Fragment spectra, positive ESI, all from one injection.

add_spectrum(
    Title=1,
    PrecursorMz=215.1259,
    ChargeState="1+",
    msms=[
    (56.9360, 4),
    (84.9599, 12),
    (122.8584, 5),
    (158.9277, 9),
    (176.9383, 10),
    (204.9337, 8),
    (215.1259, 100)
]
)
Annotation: Likely inorganic or metal-containing ion. Retention 2.0 min.

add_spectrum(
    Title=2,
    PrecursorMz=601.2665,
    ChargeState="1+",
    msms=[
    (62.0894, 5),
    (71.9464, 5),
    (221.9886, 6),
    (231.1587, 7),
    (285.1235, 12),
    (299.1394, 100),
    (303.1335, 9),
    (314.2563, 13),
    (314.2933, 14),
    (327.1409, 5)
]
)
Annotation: Likely formula C33H36N4O7 ([M+H]+, ion C33H37N4O7+). Likely class: Tetrapyrroles and derivatives. Retention 3.6 min.
Peaks:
  231.1587 C12H23O4+
  285.1235 C16H17N2O3+
  299.1394 C17H19N2O3+
  303.1335 C16H19N2O4+

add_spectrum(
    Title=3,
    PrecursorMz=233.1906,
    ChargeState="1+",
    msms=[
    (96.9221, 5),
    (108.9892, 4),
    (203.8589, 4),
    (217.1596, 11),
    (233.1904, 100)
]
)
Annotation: Ion formula probably C16H25O+. Retention 5.6 min.

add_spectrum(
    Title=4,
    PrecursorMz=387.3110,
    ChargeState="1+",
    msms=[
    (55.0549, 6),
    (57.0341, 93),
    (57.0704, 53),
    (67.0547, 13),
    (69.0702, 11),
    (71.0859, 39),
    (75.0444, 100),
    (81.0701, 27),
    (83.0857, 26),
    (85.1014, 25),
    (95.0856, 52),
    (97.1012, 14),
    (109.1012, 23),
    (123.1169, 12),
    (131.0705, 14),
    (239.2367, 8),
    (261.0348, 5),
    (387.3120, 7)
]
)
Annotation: Likely formula C22H42O5 ([M+H]+, ion C22H43O5+). Retention 6.0 min.
Peaks:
  55.0549 C4H7+
  57.0341 C3H5O+
  57.0704 C4H9+
  67.0547 C5H7+
  69.0702 C5H9+
  71.0859 C5H11+
  75.0444 C3H7O2+
  81.0701 C6H9+
  83.0857 C6H11+
  85.1014 C6H13+
  95.0856 C7H11+
  97.1012 C7H13+
  109.1012 C8H13+
  123.1169 C9H15+
  131.0705 C6H11O3+
  239.2367 C16H31O+ (loss of C6H12O4)
  387.3120 precursor

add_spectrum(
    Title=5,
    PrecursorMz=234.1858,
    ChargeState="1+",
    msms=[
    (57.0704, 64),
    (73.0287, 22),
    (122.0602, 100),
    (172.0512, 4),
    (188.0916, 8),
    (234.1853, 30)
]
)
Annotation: Likely formula C15H23NO ([M+H]+, ion C15H24NO+). Retention 5.1 min.
Peaks:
  57.0704 C4H9+ (loss of C11H15NO)
  122.0602 C7H8NO+ (loss of C8H16)
  234.1853 precursor

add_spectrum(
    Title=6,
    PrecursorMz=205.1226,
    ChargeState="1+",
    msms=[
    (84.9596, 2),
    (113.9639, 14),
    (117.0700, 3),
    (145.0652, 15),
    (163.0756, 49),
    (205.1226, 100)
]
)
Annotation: Ion formula probably C13H17O2+. May be an in-source fragment. Retention 4.6 min.
Peaks:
  117.0700 C9H9+ (loss of C4H8O2)
  145.0652 C10H9O+ (loss of C3H8O)
  163.0756 C10H11O2+ (loss of C3H6)
  205.1226 precursor

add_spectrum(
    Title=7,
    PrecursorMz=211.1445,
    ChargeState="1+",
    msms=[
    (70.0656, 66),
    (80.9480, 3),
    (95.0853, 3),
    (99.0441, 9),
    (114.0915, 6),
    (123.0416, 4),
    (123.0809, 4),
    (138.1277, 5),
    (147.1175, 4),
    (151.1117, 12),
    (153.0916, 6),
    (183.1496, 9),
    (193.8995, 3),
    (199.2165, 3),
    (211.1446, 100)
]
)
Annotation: Likely Cyclo(proline-leucine), CC(C)CC1NC(=O)C2CCCN2C1=O or a close isomer (C11H18N2O2, [M+H]+). Likely class: Carboxylic acids and derivatives. Retention 2.3 min.
Peaks:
  70.0656 C4H8N+ (loss of C7H11NO2)
  95.0853 C7H11+ (loss of C4H8N2O2)
  99.0441 C5H7O2+ (loss of C6H12N2)
  114.0915 C6H12NO+ (loss of C5H7NO)
  123.0809 C8H11O+ (loss of C3H8N2O)
  138.1277 C9H16N+ (loss of C2H3NO2)
  151.1117 C10H15O+ (loss of CH4N2O)
  153.0916 C9H13O2+ (loss of C2H6N2)
  183.1496 C10H19N2O+ (loss of CO)
  211.1446 precursor
Structure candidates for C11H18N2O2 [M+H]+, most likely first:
  Cyclo(proline-leucine), CC(C)CC1NC(=O)C2CCCN2C1=O (0.82)
  none of these (0.18)

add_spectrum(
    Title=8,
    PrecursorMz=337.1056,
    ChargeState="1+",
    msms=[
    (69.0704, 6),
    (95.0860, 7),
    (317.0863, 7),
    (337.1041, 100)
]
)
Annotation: Ion formula probably C18H18NaO5+. A better scan would help confirm this. Retention 6.0 min.
Peaks:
  69.0704 C5H9+
  95.0860 C7H11+
  337.1041 precursor

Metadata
Sample origin: Homo sapiens
MS platform: Q Exactive
This injection: material: plasma; clinical group: osteoarthritis
Project: 05122022 Osteoarthritis plasma
Repository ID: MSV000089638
